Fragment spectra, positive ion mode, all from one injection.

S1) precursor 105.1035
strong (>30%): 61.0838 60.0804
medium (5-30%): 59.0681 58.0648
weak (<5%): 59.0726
Unassigned. The spectrum may be mixed. RT 5.5 min. CE 35.

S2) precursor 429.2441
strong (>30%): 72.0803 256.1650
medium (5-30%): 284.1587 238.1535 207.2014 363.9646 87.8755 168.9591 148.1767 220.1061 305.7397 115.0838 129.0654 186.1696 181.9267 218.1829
No annotation. RT 5.5 min. CE 35.

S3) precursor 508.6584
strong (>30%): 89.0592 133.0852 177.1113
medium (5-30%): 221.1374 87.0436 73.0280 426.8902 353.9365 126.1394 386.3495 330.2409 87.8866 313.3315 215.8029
Unassigned. The spectrum may be mixed. RT 5.4 min. CE 35.

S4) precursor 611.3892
strong (>30%): 89.0593 [C4H9O2+] 133.0852 [C6H13O3+] 224.0230 [C10H9O4P+•] 87.0437 [C4H7O2+] 293.1653 96.9640 124.9394 356.3993
Ion formula probably C30H60O10P+. RT 5.5 min. CE 35.

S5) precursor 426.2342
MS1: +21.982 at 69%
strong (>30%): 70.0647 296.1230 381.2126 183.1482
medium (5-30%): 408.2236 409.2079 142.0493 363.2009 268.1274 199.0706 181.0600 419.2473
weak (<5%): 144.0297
Precursor loses CH3NO to 381.2126. RT 5.5 min. CE 35.

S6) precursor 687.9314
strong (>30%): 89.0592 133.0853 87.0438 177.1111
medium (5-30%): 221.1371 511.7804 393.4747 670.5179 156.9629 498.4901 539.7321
Not annotated. The spectrum may be mixed. RT 5.4 min. CE 35.

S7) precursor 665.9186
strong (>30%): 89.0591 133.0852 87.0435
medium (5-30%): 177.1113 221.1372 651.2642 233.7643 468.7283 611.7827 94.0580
No confident match or formula. The spectrum may be mixed. RT 5.3 min. CE 35.

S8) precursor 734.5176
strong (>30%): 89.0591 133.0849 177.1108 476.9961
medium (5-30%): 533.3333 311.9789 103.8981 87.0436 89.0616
Tentative formulas, best first: C42H72NO9+ (65% of fragment height). The first would be C42H71NO9 as [M+H]+. The spectrum may be mixed. RT 5.5 min. CE 35.

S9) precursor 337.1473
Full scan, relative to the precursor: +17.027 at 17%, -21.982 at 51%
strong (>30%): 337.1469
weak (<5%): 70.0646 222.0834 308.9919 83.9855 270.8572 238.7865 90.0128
Ion formula C13H22N4NaO5+; adduct and structure open. This ion alone may not settle the call. RT 5.4 min. CE 35.

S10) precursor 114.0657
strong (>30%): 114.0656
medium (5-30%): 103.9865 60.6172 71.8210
Ion formula probably C4H8N3O+. A better scan would help confirm this. RT 5.5 min. CE 35.

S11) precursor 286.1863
strong (>30%): 70.0648 [C4H8N+] 286.1871 [precursor] 88.1115 [C5H14N+] 227.1370 [C11H19N2O3+ (loss of CH5N3)] 76.8975 189.7990 76.9198 226.0483 62.0044
Ion formula probably C12H24N5O3+. A better scan would help confirm this. RT 5.4 min. CE 35.

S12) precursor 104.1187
strong (>30%): 60.0804 [C3H10N+ (loss of CH4N2)]
medium (5-30%): 58.0648 [C3H8N+ (loss of CH6N2)] 59.0726
Ion C4H14N3+, likely [M+H]+ of C4H13N3; structure open. The spectrum may be mixed. RT 5.5 min. CE 35.
Ranked candidates: Diethylenetriamine, NCCNCCN as [M+H]+ (0.13); N"-ethyl-N"-methylmethanetriamine, CCN(C)C(N)N as [M+H]+ (0.08); N"-propan-2-ylmethanetriamine, CC(C)NC(N)N as [M+H]+ (0.05); trimethyl-(2-methylhydrazinyl)azanium, CNN[N+](C)(C)C as [M]+ (0.04); not listed (0.70)

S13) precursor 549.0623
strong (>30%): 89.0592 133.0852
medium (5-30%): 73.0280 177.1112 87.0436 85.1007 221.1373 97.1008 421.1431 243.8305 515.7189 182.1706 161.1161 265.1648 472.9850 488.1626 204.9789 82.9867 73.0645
Tentative formulas, best first: C14H23N4O15P2+ (78% of fragment height). The spectrum may be mixed. RT 5.5 min. CE 35.

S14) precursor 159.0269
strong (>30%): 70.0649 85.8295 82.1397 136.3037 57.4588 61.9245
Ion formula probably C5H4N4NaO+. This ion alone may not settle the call. Some main peaks are unassigned, so the spectrum may be mixed. RT 5.4 min. CE 35.

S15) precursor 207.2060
strong (>30%): 104.1064 [C5H14NO+]
weak (<5%): 60.0804 [C3H10N+]
Ion formula probably C10H27N2O2+. RT 5.5 min. CE 35.

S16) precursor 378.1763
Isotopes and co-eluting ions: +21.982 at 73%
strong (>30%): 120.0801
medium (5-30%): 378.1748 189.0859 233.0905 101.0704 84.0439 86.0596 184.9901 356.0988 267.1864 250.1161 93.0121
Unassigned. RT 5.4 min. CE 35.

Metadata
Source: Homo sapiens
Instrument: Obitrap ID-X Tribrid
Study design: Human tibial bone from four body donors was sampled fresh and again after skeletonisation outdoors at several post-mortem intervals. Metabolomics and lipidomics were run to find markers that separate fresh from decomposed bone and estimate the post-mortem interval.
Clinical group: deceased body donor
Method: HILIC, positive ESI, metabolomics
Decomposition stage: Fresh
Time: 2-10 days (fresh, pre-placement)
Material: tibial bone
Project: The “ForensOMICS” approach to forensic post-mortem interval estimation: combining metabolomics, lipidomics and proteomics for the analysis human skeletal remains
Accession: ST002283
